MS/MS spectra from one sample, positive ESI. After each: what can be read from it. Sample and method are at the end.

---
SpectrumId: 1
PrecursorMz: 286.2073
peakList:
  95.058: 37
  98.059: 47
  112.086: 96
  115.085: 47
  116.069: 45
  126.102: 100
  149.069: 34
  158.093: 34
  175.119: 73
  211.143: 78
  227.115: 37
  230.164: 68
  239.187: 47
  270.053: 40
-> No formula scored well. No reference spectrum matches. RT 2.7 min.

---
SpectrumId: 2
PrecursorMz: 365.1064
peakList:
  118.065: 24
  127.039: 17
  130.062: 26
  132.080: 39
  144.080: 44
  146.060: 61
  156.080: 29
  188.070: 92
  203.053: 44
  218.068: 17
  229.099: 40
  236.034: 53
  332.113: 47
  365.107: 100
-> Tentative composition C12H22NaO11+. This scan alone may not settle the call. Much of the strong signal is not assigned to this ion. RT 1.6 min.

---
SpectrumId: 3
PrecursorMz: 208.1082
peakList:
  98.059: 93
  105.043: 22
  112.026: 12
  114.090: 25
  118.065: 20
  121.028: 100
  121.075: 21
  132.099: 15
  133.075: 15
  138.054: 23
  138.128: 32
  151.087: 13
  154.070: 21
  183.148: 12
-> No formula scored well. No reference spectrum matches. RT 1.8 min.

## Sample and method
Source: Photorhabdus or Xenorhabdus
MS platform: impact
Preparation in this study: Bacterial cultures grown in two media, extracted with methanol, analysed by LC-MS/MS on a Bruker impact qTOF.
Extract: methanol
Method: Bruker impact qTOF LC-MS/MS
Material: bacterial culture extract
Data set: PhotoXeno Thai screen
